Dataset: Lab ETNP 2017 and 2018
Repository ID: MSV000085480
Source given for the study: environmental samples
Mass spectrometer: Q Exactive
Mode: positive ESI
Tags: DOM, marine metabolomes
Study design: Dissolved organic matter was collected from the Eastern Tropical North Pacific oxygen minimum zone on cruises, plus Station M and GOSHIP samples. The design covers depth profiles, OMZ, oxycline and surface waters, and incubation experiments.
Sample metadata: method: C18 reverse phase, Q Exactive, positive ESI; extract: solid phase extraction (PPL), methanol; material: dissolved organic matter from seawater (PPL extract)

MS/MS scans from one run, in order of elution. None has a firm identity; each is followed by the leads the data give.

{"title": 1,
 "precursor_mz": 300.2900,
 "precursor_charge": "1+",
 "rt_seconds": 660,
 "msms": [[81.0701, 14, "C6H9+"], [83.0856, 16, "C6H11+"], [85.1011, 17, "C6H13+"], [89.0598, 13], [95.0858, 27, "C7H11+"], [97.1014, 8, "C7H13+"], [109.1014, 12, "C8H13+"], [111.1169, 7, "C8H15+"], [123.1168, 9, "C9H15+"], [133.0861, 10], [149.0964, 7], [239.2386, 5], [258.2796, 19, "C16H36NO+ (loss of C2H2O)"], [259.2062, 7], [268.2638, 14, "C17H34NO+ (loss of CH4O)"], [272.2930, 5], [282.2797, 27, "C18H36NO+ (loss of H2O)"], [283.1756, 5], [283.2633, 74, "C18H35O2+ (loss of NH3)"], [300.2904, 100, "C18H38NO2+ (precursor)"]]}
-> [M+H]+ of C18H37NO2; probably Palmitoylethanolamide, CCCCCCCCCCCCCCCC(=O)NCCO or a near isomer. Class: Organonitrogen compounds. Confidence 0.74.
Structure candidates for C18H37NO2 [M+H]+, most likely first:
  Palmitoylethanolamide, CCCCCCCCCCCCCCCC(=O)NCCO 0.74
  2-aminoethyl hexadecanoate, CCCCCCCCCCCCCCCC(=O)OCCN 0.04
  other 0.22

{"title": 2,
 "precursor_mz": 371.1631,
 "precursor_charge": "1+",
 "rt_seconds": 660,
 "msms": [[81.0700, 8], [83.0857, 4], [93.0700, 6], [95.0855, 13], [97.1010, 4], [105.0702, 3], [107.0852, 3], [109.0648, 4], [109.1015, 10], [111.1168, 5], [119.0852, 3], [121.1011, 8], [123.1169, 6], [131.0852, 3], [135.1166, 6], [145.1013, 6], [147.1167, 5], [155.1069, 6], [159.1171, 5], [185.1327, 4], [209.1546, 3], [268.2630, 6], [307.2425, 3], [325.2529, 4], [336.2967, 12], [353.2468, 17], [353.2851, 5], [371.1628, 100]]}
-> Reads as siloxane background ion. This scan alone may not settle the call. Confidence 0.93.

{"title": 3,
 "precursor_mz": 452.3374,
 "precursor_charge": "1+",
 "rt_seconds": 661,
 "msms": [[83.0858, 17, "C6H11+"], [85.1013, 37, "C6H13+"], [87.0442, 27, "C4H7O2+"], [89.0598, 69], [101.0711, 36], [103.0390, 29, "C4H7O3+"], [119.0857, 17, "C9H11+"], [121.1015, 18, "C9H13+"], [133.0861, 46], [133.1014, 21, "C10H13+"], [147.1169, 21, "C11H15+"], [149.0962, 16, "C10H13O+"], [153.0910, 21, "C9H13O2+"], [161.0962, 20, "C11H13O+"], [165.1275, 57, "C11H17O+"], [175.1118, 28, "C12H15O+"], [193.1224, 36, "C12H17O2+"], [195.1227, 17, "C8H19O5+"], [199.1483, 15, "C15H19+"], [211.1326, 16, "C12H19O3+"], [217.1591, 29, "C15H21O+"], [221.1176, 25, "C13H17O3+"], [239.1494, 28], [249.1849, 30, "C16H25O2+"], [267.1957, 44, "C16H27O3+"], [277.1801, 26, "C17H25O3+"], [295.1908, 100, "C17H27O4+"], [435.3705, 22]]}
-> Tentative composition C26H46NO5+. Confidence 0.78.

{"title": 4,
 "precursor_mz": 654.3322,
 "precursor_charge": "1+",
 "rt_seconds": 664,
 "msms": [[83.0493, 8, "C5H7O+"], [91.0543, 2], [119.0859, 1], [133.1013, 2], [141.0699, 2], [147.1168, 15, "C11H15+"], [159.0806, 2], [163.0155, 1], [175.0153, 2], [227.0479, 2], [239.0471, 7, "C11H12O4P+"], [295.1102, 2], [337.0238, 39, "C11H15O8P2+"], [393.0869, 21, "C15H23O8P2+"], [413.0558, 2], [469.1177, 12, "C21H27O8P2+"], [525.1805, 43, "C25H35O8P2+"], [581.2432, 100, "C29H43O8P2+ (loss of C4H11N)"], [637.3059, 81, "C33H51O8P2+ (loss of NH3)"]]}
-> [M+NH4]+ of C33H50O8P2; best candidate, uncertain: CC(C)(C)c1ccc(OP2(=O)OCC3(CO2)COP(=O)(Oc2ccc(C(C)(C)C)cc2C(C)(C)C)OC3)c(C(C)(C)C)c1. Class: Organic phosphoric acids and derivatives. Confidence 0.66.
Structure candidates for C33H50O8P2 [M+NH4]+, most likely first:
  CC(C)(C)c1ccc(OP2(=O)OCC3(CO2)COP(=O)(Oc2ccc(C(C)(C)C)cc2C(C)(C)C)OC3)c(C(C)(C)C)c1 0.66
  other 0.34

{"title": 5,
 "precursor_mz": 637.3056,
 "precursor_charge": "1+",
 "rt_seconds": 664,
 "msms": [[83.0494, 12, "C5H7O+"], [85.0765, 4], [107.9384, 3], [109.1007, 3], [141.0703, 5, "C11H9+"], [147.1169, 18, "C11H15+"], [159.0804, 4], [186.1487, 5], [222.9359, 3], [227.0482, 3], [239.0468, 6, "C11H12O4P+"], [300.1573, 3], [337.0238, 48, "C11H15O8P2+"], [393.0877, 27, "C15H23O8P2+"], [413.0569, 4], [446.7083, 3], [469.1174, 11, "C21H27O8P2+"], [525.1797, 47, "C25H35O8P2+"], [581.2432, 100, "C29H43O8P2+ (loss of C4H8)"], [637.3016, 27, "C33H51O8P2+ (precursor)"]]}
-> [M+H]+ of C33H50O8P2; best candidate, uncertain: CC(C)(C)c1ccc(OP2(=O)OCC3(CO2)COP(=O)(Oc2ccc(C(C)(C)C)cc2C(C)(C)C)OC3)c(C(C)(C)C)c1. Class: Organic phosphoric acids and derivatives. Confidence 0.64.
Structure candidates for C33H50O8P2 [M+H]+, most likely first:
  CC(C)(C)c1ccc(OP2(=O)OCC3(CO2)COP(=O)(Oc2ccc(C(C)(C)C)cc2C(C)(C)C)OC3)c(C(C)(C)C)c1 0.64
  other 0.36

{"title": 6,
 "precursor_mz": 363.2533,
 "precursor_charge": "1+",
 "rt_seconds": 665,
 "msms": [[81.0701, 7, "C6H9+"], [85.0651, 11, "C5H9O+"], [95.0857, 9, "C7H11+"], [107.0491, 22, "C7H7O+"], [107.0858, 5, "C8H11+"], [109.1012, 8, "C8H13+"], [111.1168, 5, "C8H15+"], [113.0597, 16, "C6H9O2+"], [121.1012, 6, "C9H13+"], [123.1168, 6, "C9H15+"], [133.1012, 5, "C10H13+"], [135.0805, 100, "C9H11O+"], [135.1169, 5, "C10H15+"], [147.0804, 11, "C10H11O+"], [149.0599, 5, "C9H9O2+"], [149.1326, 6, "C11H17+"], [165.0912, 27, "C10H13O2+"], [175.1119, 80, "C12H15O+"], [189.1640, 5, "C14H21+"], [191.1070, 13, "C12H15O2+"], [197.1534, 5, "C12H21O2+"], [235.1329, 35, "C14H19O3+"], [251.1070, 9], [299.2737, 9], [307.1689, 8], [317.2843, 5], [327.2695, 5], [345.2792, 9]]}
-> Tentative composition C22H35O4+. Confidence 0.82.

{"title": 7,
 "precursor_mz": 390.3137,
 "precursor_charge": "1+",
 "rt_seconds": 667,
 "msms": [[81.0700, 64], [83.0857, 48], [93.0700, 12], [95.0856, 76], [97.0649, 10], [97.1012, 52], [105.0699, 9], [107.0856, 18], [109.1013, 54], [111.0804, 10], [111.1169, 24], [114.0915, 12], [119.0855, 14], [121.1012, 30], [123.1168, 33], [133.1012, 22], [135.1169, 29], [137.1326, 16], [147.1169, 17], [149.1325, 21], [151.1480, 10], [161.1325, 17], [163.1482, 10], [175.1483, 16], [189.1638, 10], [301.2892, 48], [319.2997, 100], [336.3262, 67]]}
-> Low-mass fragments fit 163.1482 C12H19+, 161.1325 C12H17+, 151.1480 C11H19+, 149.1325 C11H17+, 147.1169 C11H15+, 137.1326 C10H17+, 135.1169 C10H15+, 133.1012 C10H13+, 123.1168 C9H15+, 121.1012 C9H13+, 119.0855 C9H11+, 114.0915 C6H12NO+, 111.1169 C8H15+, 111.0804 C7H11O+, 109.1013 C8H13+, 107.0856 C8H11+, 105.0699 C8H9+, 97.1012 C7H13+, 97.0649 C6H9O+, 95.0856 C7H11+, 93.0700 C7H9+, 83.0857 C6H11+, 81.0700 C6H9+.

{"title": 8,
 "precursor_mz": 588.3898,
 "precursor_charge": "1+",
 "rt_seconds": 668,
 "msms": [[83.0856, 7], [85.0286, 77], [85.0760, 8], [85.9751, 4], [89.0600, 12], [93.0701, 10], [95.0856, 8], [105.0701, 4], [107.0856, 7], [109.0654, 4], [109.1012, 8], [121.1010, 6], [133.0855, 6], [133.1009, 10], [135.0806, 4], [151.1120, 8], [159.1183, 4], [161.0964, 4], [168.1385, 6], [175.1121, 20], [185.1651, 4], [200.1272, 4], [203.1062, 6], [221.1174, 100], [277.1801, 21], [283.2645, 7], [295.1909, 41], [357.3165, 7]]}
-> Candidate ion formulas, none certain: C34H54NO7+, score 0.89. If C34H54NO7+: peaks explained: 357.3165 C25H41O+, 295.1909 C17H27O4+, 277.1801 C17H25O3+, 221.1174 C13H17O3+, 203.1062 C13H15O2+, 175.1121 C12H15O+, 168.1385 C10H18NO+, 161.0964 C11H13O+, 151.1120 C10H15O+, 135.0806 C9H11O+, 133.1009 C10H13+, 121.1010 C9H13+, 109.1012 C8H13+, 109.0654 C7H9O+, 107.0856 C8H11+, 105.0701 C8H9+, 95.0856 C7H11+, 93.0701 C7H9+, 85.0286 C4H5O2+, 83.0856 C6H11+.

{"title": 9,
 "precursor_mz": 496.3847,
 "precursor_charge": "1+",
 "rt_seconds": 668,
 "msms": [[81.0700, 3], [83.0857, 2], [85.0285, 2], [85.1013, 11, "C6H13+"], [87.0441, 3], [89.0598, 28, "C4H9O2+"], [95.0855, 3], [97.1015, 3], [99.1169, 2], [103.0755, 2], [107.0852, 2], [109.1013, 2], [111.1166, 2], [117.0547, 100, "C5H9O3+"], [117.0913, 2], [121.1012, 2], [133.0860, 13, "C6H13O3+"], [135.1169, 2], [161.0812, 9, "C7H13O4+"], [163.1118, 2], [177.1122, 3], [216.1383, 2], [221.1174, 3], [239.1492, 3], [257.2473, 5, "C16H33O2+"], [301.2741, 2], [311.1699, 4, "C13H27O8+"], [496.3875, 5, "C25H54NO8+ (precursor)"]]}
-> [M+NH4]+ of C25H50O8; probably CCCCCCCCCCCCOCCOCCOCCOCCOCCOCC(=O)OC or a near isomer. Class: Carboxylic acids and derivatives. Confidence 0.73.
Structure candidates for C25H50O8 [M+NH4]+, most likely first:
  CCCCCCCCCCCCOCCOCCOCCOCCOCCOCC(=O)OC 0.73
  other 0.27

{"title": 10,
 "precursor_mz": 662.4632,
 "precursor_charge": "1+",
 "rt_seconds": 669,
 "msms": [[83.0493, 16, "C5H7O+"], [95.0855, 6, "C7H11+"], [109.1014, 8, "C8H13+"], [127.0755, 5, "C7H11O2+"], [149.0603, 7, "C9H9O2+"], [163.1120, 36, "C11H15O+"], [175.0965, 9, "C8H15O4+"], [210.1852, 27, "C13H24NO+"], [217.1073, 13, "C10H17O5+"], [219.1748, 52, "C15H23O+"], [267.2212, 5], [276.0398, 5], [323.1493, 13, "C17H23O6+"], [379.2119, 100, "C21H31O6+"], [384.2729, 9], [414.7567, 5], [435.2766, 14], [550.3375, 5, "C30H48NO8+"], [589.3781, 6]]}
-> Tentative composition C38H64NO8+. Confidence 0.53.

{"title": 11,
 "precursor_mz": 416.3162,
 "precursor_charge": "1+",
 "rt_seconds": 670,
 "msms": [[85.1013, 4], [89.0598, 25], [95.0493, 3], [95.0856, 2], [107.0701, 2], [109.1012, 1], [112.0758, 2], [120.0443, 1], [121.0285, 1], [133.0859, 7], [135.0805, 2], [148.0757, 11, "C9H10NO+"], [149.0598, 9, "C9H9O2+"], [151.0966, 22], [161.0963, 2], [165.0912, 1], [175.1120, 3], [177.0911, 10, "C11H13O2+"], [188.1071, 7, "C12H14NO+"], [191.1067, 21, "C12H15O2+"], [216.1386, 100, "C14H18NO+"], [217.1225, 13, "C14H17O2+"], [234.1492, 10, "C14H20NO2+"], [234.1846, 2], [252.2325, 7, "C16H30NO+"], [319.2846, 20], [416.3154, 3, "C26H42NO3+ (precursor)"]]}
-> Ion formula C26H42NO3+; adduct and structure open. This scan alone may not settle the call. Confidence 0.96.

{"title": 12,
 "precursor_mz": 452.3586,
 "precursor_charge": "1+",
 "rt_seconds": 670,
 "msms": [[81.0700, 6, "C6H9+"], [85.1013, 13, "C6H13+"], [87.0444, 3], [89.0597, 32, "C4H9O2+"], [95.0858, 5, "C7H11+"], [97.1014, 3], [99.1169, 4], [103.0754, 10, "C5H11O2+"], [109.1010, 3], [111.1170, 3], [117.0547, 100, "C5H9O3+"], [121.1011, 4], [123.0442, 3], [123.1171, 5, "C9H15+"], [133.0862, 13, "C6H13O3+"], [140.0378, 5], [141.1272, 18, "C9H17O+"], [149.0234, 5], [161.0815, 11, "C7H13O4+"], [161.0938, 3], [165.0547, 49, "C9H9O3+"], [193.1224, 3], [195.1233, 4, "C8H19O5+"], [239.1491, 3], [257.2479, 3], [267.1442, 7, "C11H23O7+"], [305.1746, 5], [452.3585, 5, "C23H50NO7+ (precursor)"]]}
-> [M+NH4]+ of C23H46O7; a weak lead is CCCCCCCCCCCCOCCOCCOCCOCCOCC(=O)OC or something close to it. Confidence 0.56.
Structure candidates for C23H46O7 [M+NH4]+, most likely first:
  CCCCCCCCCCCCOCCOCCOCCOCCOCC(=O)OC 0.56
  other 0.44

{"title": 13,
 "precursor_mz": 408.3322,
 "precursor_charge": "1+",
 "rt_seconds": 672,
 "msms": [[81.0703, 5, "C6H9+"], [83.0859, 8, "C6H11+"], [85.1014, 16, "C6H13+"], [89.0598, 31], [95.0856, 8, "C7H11+"], [97.1012, 6, "C7H13+"], [99.0441, 3], [103.0756, 4, "C5H11O2+"], [109.1014, 6, "C8H13+"], [117.0547, 100, "C5H9O3+"], [123.1169, 4, "C9H15+"], [133.0858, 7], [163.0966, 9, "C7H15O4+"], [166.8029, 4], [195.1223, 14, "C8H19O5+"], [223.1182, 12, "C9H19O6+"], [256.8170, 4], [257.2475, 9, "C16H33O2+"], [323.7134, 4], [391.3452, 5]]}
-> [M+NH4]+ of C21H42O6; a weak lead is methyl 2-[2-[2-(2-dodecoxyethoxy)ethoxy]ethoxy]acetate, CCCCCCCCCCCCOCCOCCOCCOCC(=O)OC or something close to it. Class: Carboxylic acids and derivatives. Confidence 0.70.
Structure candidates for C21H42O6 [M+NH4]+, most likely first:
  methyl 2-[2-[2-(2-dodecoxyethoxy)ethoxy]ethoxy]acetate, CCCCCCCCCCCCOCCOCCOCCOCC(=O)OC 0.70
  other 0.30

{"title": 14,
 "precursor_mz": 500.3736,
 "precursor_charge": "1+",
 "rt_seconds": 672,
 "msms": [[81.0700, 3], [83.0858, 2], [85.1013, 3], [87.0441, 1], [89.0598, 38], [95.0855, 4, "C7H11+"], [97.1010, 2], [107.0704, 4], [109.1014, 4], [125.0963, 2], [133.0860, 18], [149.1328, 3], [151.0968, 3], [151.1479, 2], [161.1333, 1], [161.1464, 1], [167.1433, 2], [177.1124, 3], [195.1228, 40], [243.1397, 1], [279.2327, 1], [297.1849, 4], [299.1990, 1], [326.1868, 1], [327.1962, 3], [353.2480, 49, "C24H33O2+"], [383.2593, 2], [439.3210, 100, "C29H43O3+ (loss of C2H7NO)"]]}
-> Ion formula C31H50NO4+; adduct and structure open. This scan alone may not settle the call. Confidence 0.93.

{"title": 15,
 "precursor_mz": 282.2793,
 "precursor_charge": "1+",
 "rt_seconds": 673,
 "msms": [[81.0700, 33, "C6H9+"], [83.0856, 54, "C6H11+"], [85.1012, 12, "C6H13+"], [86.0601, 10, "C4H8NO+"], [93.0699, 15, "C7H9+"], [95.0855, 38, "C7H11+"], [97.0648, 18, "C6H9O+"], [97.1012, 60, "C7H13+"], [100.0756, 21, "C5H10NO+"], [107.0855, 18, "C8H11+"], [109.1012, 25, "C8H13+"], [111.0804, 19, "C7H11O+"], [111.1168, 29, "C8H15+"], [114.0913, 23, "C6H12NO+"], [121.1011, 27, "C9H13+"], [123.1168, 12, "C9H15+"], [125.0961, 13, "C8H13O+"], [125.1324, 7, "C9H17+"], [128.1069, 13, "C7H14NO+"], [135.1168, 35, "C10H15+"], [139.1117, 9, "C9H15O+"], [142.1226, 7, "C8H16NO+"], [149.1325, 24, "C11H17+"], [163.1481, 14], [177.1638, 9], [247.2421, 43, "C18H31+ (loss of H2O + NH3)"], [265.2527, 36, "C18H33O+ (loss of NH3)"], [282.2792, 100, "C18H36NO+ (precursor)"]]}
-> Tentatively the lipid FA 18:1 amide (C18H35NO, [M+H]+). Confidence 0.52.

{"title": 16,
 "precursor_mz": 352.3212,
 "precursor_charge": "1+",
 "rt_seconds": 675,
 "msms": [[81.0701, 88, "C6H9+"], [83.0858, 36, "C6H11+"], [93.0701, 20, "C7H9+"], [95.0856, 90, "C7H11+"], [97.1012, 21, "C7H13+"], [100.1121, 22], [105.0700, 14, "C8H9+"], [107.0854, 30, "C8H11+"], [109.1011, 56, "C8H13+"], [121.1013, 33, "C9H13+"], [123.1168, 26, "C9H15+"], [131.0855, 17, "C10H11+"], [133.1013, 21, "C10H13+"], [135.1164, 30, "C10H15+"], [145.1015, 14, "C11H13+"], [149.1326, 17, "C11H17+"], [154.0863, 93, "C8H12NO2+"], [167.1072, 19, "C10H15O2+"], [169.0861, 48], [187.1485, 17, "C14H19+"], [197.0808, 75], [236.1646, 24], [299.2732, 35, "C22H35+ (loss of 2 H2O + NH3)"], [306.2424, 53], [317.2841, 71, "C22H37O+ (loss of H2O + NH3)"], [334.2381, 100], [334.3108, 28, "C22H40NO+ (loss of H2O)"], [335.2962, 22]]}
-> Ion formula C22H42NO2+; adduct and structure open. Confidence 0.97.

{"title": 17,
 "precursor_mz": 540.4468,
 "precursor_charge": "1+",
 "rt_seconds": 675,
 "msms": [[81.0705, 2], [83.0856, 2], [85.0285, 3], [85.1015, 3], [87.0441, 2], [89.0598, 100], [95.0857, 3], [107.0702, 4], [111.0808, 1], [113.0599, 4, "C6H9O2+"], [117.0914, 2], [119.0854, 1], [123.1174, 1], [133.0860, 75], [135.0801, 3], [152.8394, 1], [165.1283, 2], [175.1111, 2], [177.1122, 19], [185.1528, 2], [205.1599, 2], [221.1173, 3], [221.1372, 2], [239.1490, 4], [277.1804, 3], [283.1743, 3], [295.2311, 1], [327.2015, 34, "C14H31O8+"]]}
-> [M+NH4]+ of C28H58O8; a weak lead is CCCCCCCCCCCCCCOCCOCCOCCOCCOCCOCCOCCO or something close to it. Class: Organooxygen compounds. Confidence 0.59.
Structure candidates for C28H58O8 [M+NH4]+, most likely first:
  CCCCCCCCCCCCCCOCCOCCOCCOCCOCCOCCOCCO 0.59
  other 0.41

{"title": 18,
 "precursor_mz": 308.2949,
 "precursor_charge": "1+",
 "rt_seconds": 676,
 "msms": [[79.0545, 11, "C6H7+"], [81.0701, 85, "C6H9+"], [83.0857, 56, "C6H11+"], [85.1014, 11, "C6H13+"], [91.0542, 12, "C7H7+"], [93.0700, 24, "C7H9+"], [95.0856, 100, "C7H11+"], [97.1012, 45, "C7H13+"], [100.0758, 15, "C5H10NO+"], [105.0701, 15, "C8H9+"], [107.0856, 23, "C8H11+"], [109.1012, 63, "C8H13+"], [111.0804, 10, "C7H11O+"], [111.1168, 17, "C8H15+"], [114.0915, 13, "C6H12NO+"], [119.0856, 22, "C9H11+"], [121.1013, 31, "C9H13+"], [123.1169, 31, "C9H15+"], [133.1012, 28, "C10H13+"], [135.1168, 25, "C10H15+"], [137.1323, 16, "C10H17+"], [147.1169, 24, "C11H15+"], [149.1326, 12, "C11H17+"], [161.1327, 21, "C12H17+"], [175.1479, 12], [273.2577, 42, "C20H33+ (loss of H2O + NH3)"], [291.2687, 57, "C20H35O+ (loss of NH3)"], [308.2949, 34, "C20H38NO+ (precursor)"]]}
-> Tentatively the lipid FA 20:2 amide (C20H37NO, [M+H]+). Confidence 0.50.

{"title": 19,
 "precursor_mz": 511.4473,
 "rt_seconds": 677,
 "msms": [[81.0701, 23, "C6H9+"], [83.0857, 21, "C6H11+"], [85.0285, 97, "C4H5O2+"], [95.0856, 30, "C7H11+"], [97.1014, 18, "C7H13+"], [107.0855, 10, "C8H11+"], [109.1013, 22, "C8H13+"], [111.1169, 80, "C8H15+"], [112.1201, 25], [123.1169, 10, "C9H15+"], [161.1329, 16, "C12H17+"], [175.1120, 15, "C12H15O+"], [176.1156, 14], [179.1430, 14, "C12H19O+"], [214.1802, 36, "C12H24NO2+"], [221.1175, 100, "C13H17O3+"], [222.1208, 71], [239.1282, 13, "C13H19O4+"], [245.2275, 23, "C18H29+"], [263.2370, 20, "C18H31O+"], [277.1807, 20, "C17H25O3+"], [278.1826, 26], [280.2627, 21, "C18H34NO+"], [295.1912, 47], [296.1942, 68], [298.2745, 47, "C18H36NO2+"], [299.2588, 16, "C18H35O3+"], [406.3044, 17]]}
-> Tentative composition C30H59N2O4+. The call may need more than this one scan. Confidence 0.58.
